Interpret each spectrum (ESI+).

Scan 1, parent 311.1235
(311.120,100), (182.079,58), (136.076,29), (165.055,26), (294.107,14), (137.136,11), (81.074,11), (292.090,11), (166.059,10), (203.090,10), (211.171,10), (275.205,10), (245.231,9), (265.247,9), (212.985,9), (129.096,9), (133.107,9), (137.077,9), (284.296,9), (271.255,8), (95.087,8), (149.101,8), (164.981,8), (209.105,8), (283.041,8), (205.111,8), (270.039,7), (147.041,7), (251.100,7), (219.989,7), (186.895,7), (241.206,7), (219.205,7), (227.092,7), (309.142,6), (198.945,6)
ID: Tentatively Glutamyltyrosine, NC(CCC(=O)NC(Cc1ccc(O)cc1)C(=O)O)C(=O)O or a related isomer (C14H18N2O6, [M+H]+). RT = 0.9 min

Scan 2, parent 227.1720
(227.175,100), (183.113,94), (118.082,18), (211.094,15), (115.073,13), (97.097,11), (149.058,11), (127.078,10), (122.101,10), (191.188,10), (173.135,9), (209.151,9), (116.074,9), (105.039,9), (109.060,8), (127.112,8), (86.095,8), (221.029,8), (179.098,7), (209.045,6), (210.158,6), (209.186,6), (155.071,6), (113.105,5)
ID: Small ions: 86.095 C5H12N+. RT = 1.5 min

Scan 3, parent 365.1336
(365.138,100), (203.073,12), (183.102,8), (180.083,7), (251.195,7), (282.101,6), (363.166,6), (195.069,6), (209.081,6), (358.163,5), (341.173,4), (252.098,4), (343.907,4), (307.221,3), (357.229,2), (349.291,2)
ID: Tentative composition C20H22NaO5+. Another ion of the same compound would help confirm this. RT = 1.5 min

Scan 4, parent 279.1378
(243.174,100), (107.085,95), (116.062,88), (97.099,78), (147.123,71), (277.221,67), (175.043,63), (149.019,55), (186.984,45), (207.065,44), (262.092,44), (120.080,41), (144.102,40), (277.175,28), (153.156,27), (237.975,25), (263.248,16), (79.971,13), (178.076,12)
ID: Small ions: 144.102 C7H14NO2+, 107.085 C8H11+. RT = 1.3 min

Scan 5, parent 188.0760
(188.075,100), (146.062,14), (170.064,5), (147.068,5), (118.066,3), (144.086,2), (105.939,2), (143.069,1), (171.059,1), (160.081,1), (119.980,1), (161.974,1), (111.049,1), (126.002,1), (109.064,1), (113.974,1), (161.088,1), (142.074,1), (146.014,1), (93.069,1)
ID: Losses from the precursor: H2O to 170.064, CO2 to 144.086. RT = 1.4 min

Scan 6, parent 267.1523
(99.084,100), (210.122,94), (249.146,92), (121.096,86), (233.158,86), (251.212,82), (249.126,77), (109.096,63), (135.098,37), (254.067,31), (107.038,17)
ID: Losses from the precursor: C6H10O4 to 121.096. Small ions: 121.096 C4H13N2O2+. RT = 1.1 min

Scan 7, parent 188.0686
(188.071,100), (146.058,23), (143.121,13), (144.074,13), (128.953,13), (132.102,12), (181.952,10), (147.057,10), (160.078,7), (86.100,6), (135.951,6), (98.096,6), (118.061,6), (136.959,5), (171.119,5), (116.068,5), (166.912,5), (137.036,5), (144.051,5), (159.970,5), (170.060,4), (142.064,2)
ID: Tentative composition C11H10NO2+. A better scan would help confirm this. RT = 0.8 min

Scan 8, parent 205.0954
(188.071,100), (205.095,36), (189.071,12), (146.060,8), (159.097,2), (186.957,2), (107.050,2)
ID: Tentatively Tryptophan, NC(Cc1c[nH]c2ccccc12)C(=O)O or a related isomer (C11H12N2O2, [M+H]+). A better scan would help confirm this. RT = 0.8 min.
Possible structures for C11H12N2O2 [M+H]+ (probability): Tryptophan, NC(Cc1c[nH]c2ccccc12)C(=O)O, p=41%; something else, p=59%
Peaks: 205.095 = C11H13N2O2+ precursor; 188.071 = C11H10NO2+ loss of NH3; 146.060 = C9H8NO+ loss of C2H5NO

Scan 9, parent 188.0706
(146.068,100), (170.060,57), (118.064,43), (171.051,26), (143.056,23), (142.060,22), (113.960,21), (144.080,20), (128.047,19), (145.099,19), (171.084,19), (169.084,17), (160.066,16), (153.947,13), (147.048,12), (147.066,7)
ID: Losses from the precursor: H2O to 170.060, CO2 to 144.080. Small ions: 144.080 C10H10N+. RT = 1.4 min

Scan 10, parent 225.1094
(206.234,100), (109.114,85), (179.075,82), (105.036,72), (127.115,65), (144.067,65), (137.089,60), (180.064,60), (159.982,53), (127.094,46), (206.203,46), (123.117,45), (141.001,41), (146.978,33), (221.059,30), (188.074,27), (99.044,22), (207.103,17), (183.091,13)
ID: Tentative composition C10H18NaO4+. A better scan would help confirm this. RT = 1.3 min

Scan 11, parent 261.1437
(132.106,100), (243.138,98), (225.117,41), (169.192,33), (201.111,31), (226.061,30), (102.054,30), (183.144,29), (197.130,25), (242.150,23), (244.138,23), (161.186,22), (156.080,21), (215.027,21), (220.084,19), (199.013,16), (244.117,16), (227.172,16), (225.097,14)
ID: Losses from the precursor: NH3 to 244.117. Small ions: 102.054 C4H8NO2+. RT = 0.8 min

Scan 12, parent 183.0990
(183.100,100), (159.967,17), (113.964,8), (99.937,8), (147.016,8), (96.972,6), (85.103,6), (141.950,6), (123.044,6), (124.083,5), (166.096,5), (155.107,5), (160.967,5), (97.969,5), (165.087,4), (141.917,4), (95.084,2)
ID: Reads as inorganic or metal-containing ion. A better scan would help confirm this. RT = 0.9 min

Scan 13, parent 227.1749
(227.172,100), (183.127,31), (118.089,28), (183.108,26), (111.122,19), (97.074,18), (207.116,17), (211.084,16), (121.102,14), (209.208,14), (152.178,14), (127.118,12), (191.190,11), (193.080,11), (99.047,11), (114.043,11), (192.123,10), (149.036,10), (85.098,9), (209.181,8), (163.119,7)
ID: Tentative composition C12H23N2O2+. A better scan would help confirm this. RT = 1.5 min

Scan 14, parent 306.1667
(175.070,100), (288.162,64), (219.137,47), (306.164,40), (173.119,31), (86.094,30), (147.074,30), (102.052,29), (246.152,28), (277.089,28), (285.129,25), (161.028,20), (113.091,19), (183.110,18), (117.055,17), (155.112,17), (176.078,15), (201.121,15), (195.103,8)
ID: Composition C12H24N3O6+; not identified further. A better scan would help confirm this. RT = 1.0 min

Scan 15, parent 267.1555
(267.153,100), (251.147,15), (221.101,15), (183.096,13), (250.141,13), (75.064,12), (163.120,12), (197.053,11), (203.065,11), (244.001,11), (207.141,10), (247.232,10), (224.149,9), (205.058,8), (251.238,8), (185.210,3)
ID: Tentative composition C13H24NaO4+. A better scan would help confirm this. RT = 1.0 min

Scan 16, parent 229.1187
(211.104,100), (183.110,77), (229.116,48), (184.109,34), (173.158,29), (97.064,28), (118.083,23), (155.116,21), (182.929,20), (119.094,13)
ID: Composition C10H17N2O4+; not identified further. A better scan would help confirm this. RT = 0.9 min

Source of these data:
Source: Homo sapiens
MS platform: maXis
Preparation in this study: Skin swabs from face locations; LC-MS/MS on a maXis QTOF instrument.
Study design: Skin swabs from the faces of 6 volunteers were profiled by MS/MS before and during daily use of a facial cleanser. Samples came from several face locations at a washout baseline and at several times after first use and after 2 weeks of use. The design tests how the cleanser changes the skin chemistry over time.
Material: facial skin swab
Treatment: Colgate facial cleanser
Time: day 1, 8 hours after first use
Data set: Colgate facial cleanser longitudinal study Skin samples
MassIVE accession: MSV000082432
